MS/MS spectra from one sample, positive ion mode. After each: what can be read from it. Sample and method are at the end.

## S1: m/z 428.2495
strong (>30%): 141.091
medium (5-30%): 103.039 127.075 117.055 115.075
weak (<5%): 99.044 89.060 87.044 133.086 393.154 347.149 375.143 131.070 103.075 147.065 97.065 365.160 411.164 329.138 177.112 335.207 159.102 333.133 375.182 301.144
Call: Likely formula C18H34O10 ([M+NH4]+, ion C18H38NO10+). tR 5.5 min.
Peak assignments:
- 89.060: C4H9O2+
- 99.044: C5H7O2+
- 103.039: C4H7O3+
- 115.075: C6H11O2+
- 117.055: C5H9O3+
- 127.075: C7H11O2+
- 141.091: C8H13O2+

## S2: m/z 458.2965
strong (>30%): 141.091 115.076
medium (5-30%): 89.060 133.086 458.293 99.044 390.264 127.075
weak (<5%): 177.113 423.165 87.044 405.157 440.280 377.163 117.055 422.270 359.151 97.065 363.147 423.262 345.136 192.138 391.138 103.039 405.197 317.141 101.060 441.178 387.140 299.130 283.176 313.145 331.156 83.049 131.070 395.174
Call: Likely formula C20H40O10 ([M+NH4]+, ion C20H44NO10+). tR 5.5 min.
Peak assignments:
- 89.060: C4H9O2+
- 99.044: C5H7O2+
- 115.076: C6H11O2+
- 127.075: C7H11O2+
- 133.086: C6H13O3+
- 141.091: C8H13O2+
- 177.113: C8H17O4+
- 458.293: C20H44NO10+ (precursor)

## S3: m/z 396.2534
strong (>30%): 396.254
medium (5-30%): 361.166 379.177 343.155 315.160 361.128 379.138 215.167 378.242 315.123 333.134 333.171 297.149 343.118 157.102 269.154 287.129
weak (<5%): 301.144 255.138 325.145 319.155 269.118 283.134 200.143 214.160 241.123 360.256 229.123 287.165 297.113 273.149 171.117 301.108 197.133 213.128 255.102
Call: The ion is C25H34NO3+. A better scan would help confirm this. tR 5.5 min.

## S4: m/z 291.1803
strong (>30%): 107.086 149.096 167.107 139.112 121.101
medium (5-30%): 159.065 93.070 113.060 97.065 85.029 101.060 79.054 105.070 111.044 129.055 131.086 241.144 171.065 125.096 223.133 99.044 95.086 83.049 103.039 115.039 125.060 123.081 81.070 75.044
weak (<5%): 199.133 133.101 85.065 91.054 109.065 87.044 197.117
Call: Likely formula C14H26O6 ([M+H]+, ion C14H27O6+). tR 5.6 min.
Peak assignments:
- 75.044: C3H7O2+
- 79.054: C6H7+
- 81.070: C6H9+
- 83.049: C5H7O+
- 85.029: C4H5O2+
- 85.065: C5H9O+
- 93.070: C7H9+
- 95.086: C7H11+
- 97.065: C6H9O+
- 99.044: C5H7O2+
- 101.060: C5H9O2+
- 103.039: C4H7O3+
- 105.070: C8H9+
- 107.086: C8H11+
- 111.044: C6H7O2+
- 113.060: C6H9O2+
- 115.039: C5H7O3+
- 121.101: C9H13+
- 123.081: C8H11O+
- 125.060: C7H9O2+
- 125.096: C8H13O+
- 129.055: C6H9O3+
- 131.086: C10H11+
- 133.101: C10H13+
- 139.112: C9H15O+
- 149.096: C10H13O+
- 159.065: C7H11O4+
- 199.133: C11H19O3+ (loss of C3H8O3)
- 223.133: C13H19O3+ (loss of CH8O3)
- 241.144: C13H21O4+ (loss of CH6O2)

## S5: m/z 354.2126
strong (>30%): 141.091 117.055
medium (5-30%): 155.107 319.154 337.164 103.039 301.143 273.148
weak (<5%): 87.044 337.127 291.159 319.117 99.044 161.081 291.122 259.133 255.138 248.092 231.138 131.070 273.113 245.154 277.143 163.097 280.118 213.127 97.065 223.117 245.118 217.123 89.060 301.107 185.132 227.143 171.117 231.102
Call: Likely formula C15H28O8 ([M+NH4]+, ion C15H32NO8+). tR 5.6 min.
Peak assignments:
- 87.044: C4H7O2+
- 103.039: C4H7O3+
- 117.055: C5H9O3+
- 141.091: C8H13O2+
- 155.107: C9H15O2+

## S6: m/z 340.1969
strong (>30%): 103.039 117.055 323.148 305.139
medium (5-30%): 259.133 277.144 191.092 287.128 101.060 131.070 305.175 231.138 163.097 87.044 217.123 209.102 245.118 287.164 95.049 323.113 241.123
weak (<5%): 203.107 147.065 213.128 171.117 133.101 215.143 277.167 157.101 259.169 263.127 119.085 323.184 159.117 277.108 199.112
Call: Best ion formula, uncertain: C14H30NO8+. tR 5.6 min.
Peak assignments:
- 87.044: C4H7O2+
- 95.049: C6H7O+
- 101.060: C5H9O2+
- 103.039: C4H7O3+
- 117.055: C5H9O3+
- 119.085: C9H11+
- 131.070: C6H11O3+
- 133.101: C10H13+
- 147.065: C6H11O4+
- 157.101: C12H13+
- 159.117: C12H15+
- 163.097: C7H15O4+
- 171.117: C13H15+
- 191.092: C8H15O5+
- 209.102: C8H17O6+

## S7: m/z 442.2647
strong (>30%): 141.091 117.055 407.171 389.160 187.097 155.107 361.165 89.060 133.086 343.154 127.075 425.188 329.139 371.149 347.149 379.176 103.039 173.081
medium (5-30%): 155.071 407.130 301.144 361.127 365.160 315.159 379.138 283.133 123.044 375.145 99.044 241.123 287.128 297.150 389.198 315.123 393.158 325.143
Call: Best ion formula, uncertain: C19H40NO10+. A better scan would help confirm this. Some main peaks are unassigned, so the spectrum may be mixed. tR 5.6 min.

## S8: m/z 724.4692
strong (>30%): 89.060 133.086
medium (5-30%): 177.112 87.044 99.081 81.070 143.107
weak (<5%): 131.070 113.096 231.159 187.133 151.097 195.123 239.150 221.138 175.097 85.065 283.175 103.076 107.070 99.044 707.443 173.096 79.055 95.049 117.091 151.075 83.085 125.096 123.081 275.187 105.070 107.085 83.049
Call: Best ion formula, uncertain: C32H70NO16+. tR 5.6 min.
Peak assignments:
- 81.070: C6H9+
- 87.044: C4H7O2+
- 89.060: C4H9O2+
- 99.081: C6H11O+
- 113.096: C7H13O+
- 131.070: C6H11O3+
- 133.086: C6H13O3+
- 143.107: C8H15O2+
- 177.112: C8H17O4+
Candidates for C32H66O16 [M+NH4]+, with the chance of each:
- OCCOCCOCCOCCOCCOCCOCCOCCCCOCCOCCOCCOCCOCCOCCOCCO (in silico) (0.11)
- CCOCCOCCOCCOCCOCCOCCOCCOCCOCCOCCOCCOCCOCCOCCOCCO (0.04)
- other (0.85)

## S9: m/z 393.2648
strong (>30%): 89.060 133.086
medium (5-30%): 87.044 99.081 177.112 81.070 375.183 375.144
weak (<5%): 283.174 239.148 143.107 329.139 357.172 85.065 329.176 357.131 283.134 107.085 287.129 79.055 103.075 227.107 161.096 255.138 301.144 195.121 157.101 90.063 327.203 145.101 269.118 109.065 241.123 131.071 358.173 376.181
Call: Best ion formula, uncertain: C23H37O5+. tR 5.6 min.
Peak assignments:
- 81.070: C6H9+
- 87.044: C4H7O2+
- 99.081: C6H11O+

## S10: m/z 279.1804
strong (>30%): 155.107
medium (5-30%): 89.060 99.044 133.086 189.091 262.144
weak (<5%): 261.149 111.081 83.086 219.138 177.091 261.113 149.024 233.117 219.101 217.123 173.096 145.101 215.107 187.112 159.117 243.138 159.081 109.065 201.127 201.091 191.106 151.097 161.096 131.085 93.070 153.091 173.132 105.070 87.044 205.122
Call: Best ion formula, uncertain: C13H27O6+. Another ion of the same compound would help confirm this. Some main peaks are unassigned, so the spectrum may be mixed. tR 5.6 min.

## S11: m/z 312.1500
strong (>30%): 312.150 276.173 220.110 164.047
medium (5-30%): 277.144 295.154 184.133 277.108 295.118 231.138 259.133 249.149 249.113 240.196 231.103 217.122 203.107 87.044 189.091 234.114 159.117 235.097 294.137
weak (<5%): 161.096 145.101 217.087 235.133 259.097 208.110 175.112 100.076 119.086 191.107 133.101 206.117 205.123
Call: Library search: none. No confident formula. Precursor loses HCl to 276.173. By mass alone: 159.117 C12H15+, 145.101 C11H13+, 133.101 C10H13+, 119.086 C9H11+, 100.076 C5H10NO+, 87.044 C4H7O2+. tR 5.7 min.

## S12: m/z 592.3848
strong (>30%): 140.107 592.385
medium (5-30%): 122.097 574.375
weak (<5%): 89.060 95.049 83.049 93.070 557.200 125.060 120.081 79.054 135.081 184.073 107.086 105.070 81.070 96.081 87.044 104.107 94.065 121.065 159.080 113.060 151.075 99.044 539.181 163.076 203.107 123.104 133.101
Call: Best ion formula, uncertain: C33H54NO8+. A better scan would help confirm this. tR 5.7 min.
Peak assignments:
- 122.097: C8H12N+
- 140.107: C8H14NO+
- 574.375: C33H52NO7+ (loss of H2O)
- 592.385: C33H54NO8+ (precursor)

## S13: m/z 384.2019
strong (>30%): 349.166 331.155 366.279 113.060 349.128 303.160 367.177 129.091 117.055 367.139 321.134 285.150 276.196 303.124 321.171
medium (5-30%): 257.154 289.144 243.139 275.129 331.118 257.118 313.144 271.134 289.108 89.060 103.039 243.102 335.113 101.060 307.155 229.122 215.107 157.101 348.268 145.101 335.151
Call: The ion is C19H30NO7+. tR 5.7 min.
Peak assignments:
- 89.060: C4H9O2+
- 101.060: C5H9O2+
- 103.039: C4H7O3+
- 113.060: C6H9O2+
- 117.055: C5H9O3+
- 129.091: C7H13O2+
- 145.101: C11H13+
- 157.101: C12H13+
- 243.139: C16H19O2+
- 257.118: C16H17O3+
- 257.154: C17H21O2+
- 271.134: C17H19O3+
- 275.129: C16H19O4+
- 276.196: C17H26NO2+
- 285.150: C18H21O3+ (loss of CH9NO4)
- 289.108: C16H17O5+ (loss of C3H13NO2)
- 289.144: C17H21O4+ (loss of C2H9NO3)
- 303.124: C17H19O5+ (loss of C2H11NO2)
- 303.160: C18H23O4+ (loss of CH7NO3)
- 307.155: C17H23O5+ (loss of C2H7NO2)
- 313.144: C19H21O4+ (loss of H9NO3)
- 321.134: C17H21O6+ (loss of C2H9NO)
- 321.171: C18H25O5+ (loss of CH5NO2)
- 331.155: C19H23O5+ (loss of 2 H2O + NH3)

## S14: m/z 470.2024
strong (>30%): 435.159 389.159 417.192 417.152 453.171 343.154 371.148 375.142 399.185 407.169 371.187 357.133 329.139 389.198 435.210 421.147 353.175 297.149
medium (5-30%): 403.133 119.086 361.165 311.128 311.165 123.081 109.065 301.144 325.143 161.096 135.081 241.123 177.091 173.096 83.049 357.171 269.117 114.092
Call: The ion is C22H32NO10+. tR 5.7 min.
Peak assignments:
- 83.049: C5H7O+
- 109.065: C7H9O+
- 119.086: C9H11+
- 123.081: C8H11O+
- 135.081: C9H11O+
- 161.096: C11H13O+
- 173.096: C12H13O+
- 177.091: C11H13O2+
- 241.123: C16H17O2+
- 297.149: C19H21O3+
- 301.144: C18H21O4+
- 311.128: C19H19O4+
- 311.165: C20H23O3+
- 325.143: C20H21O4+
- 329.139: C19H21O5+
- 343.154: C20H23O5+
- 357.133: C20H21O6+
- 361.165: C20H25O6+
- 371.148: C21H23O6+ (loss of CH9NO4)
- 389.159: C21H25O7+ (loss of CH7NO3)

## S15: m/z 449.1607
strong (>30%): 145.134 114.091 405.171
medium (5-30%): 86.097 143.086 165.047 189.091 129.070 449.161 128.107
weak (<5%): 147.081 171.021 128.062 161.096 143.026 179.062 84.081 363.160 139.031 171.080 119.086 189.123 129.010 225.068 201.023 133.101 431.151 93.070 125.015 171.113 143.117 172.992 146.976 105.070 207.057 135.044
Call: Best ion formula, uncertain: C20H31Cl2N2O5+. tR 5.7 min.
Peak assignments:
- 86.097: C5H12N+
- 114.091: C6H12NO+
- 128.107: C7H14NO+
- 129.070: C10H9+
- 143.086: C11H11+
- 145.134: C7H17N2O+
- 147.081: C10H11O+
- 165.047: C10H10Cl+
- 171.021: C8H8ClO2+
- 189.091: C12H13O2+
- 405.171: C19H31Cl2N2O3+ (loss of CO2)
- 449.161: C20H31Cl2N2O5+ (precursor)

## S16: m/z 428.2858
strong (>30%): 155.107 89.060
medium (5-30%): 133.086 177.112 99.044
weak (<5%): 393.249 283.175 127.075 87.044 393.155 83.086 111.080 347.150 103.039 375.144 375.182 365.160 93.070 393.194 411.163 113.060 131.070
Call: Likely formula C19H38O9 ([M+NH4]+, ion C19H42NO9+). tR 5.7 min.
Peak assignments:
- 89.060: C4H9O2+
- 99.044: C5H7O2+
- 133.086: C6H13O3+
- 155.107: C9H15O2+
- 177.112: C8H17O4+
- 283.175: C12H27O7+
- 393.249: C19H37O8+ (loss of H2O + NH3)

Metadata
Source given for the study: Ocean Environmental Samples
MS platform: Q Exactive
Study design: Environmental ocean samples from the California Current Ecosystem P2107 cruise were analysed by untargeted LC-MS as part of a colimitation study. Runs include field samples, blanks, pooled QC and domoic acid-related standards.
Sample: method: Q Exactive
Study: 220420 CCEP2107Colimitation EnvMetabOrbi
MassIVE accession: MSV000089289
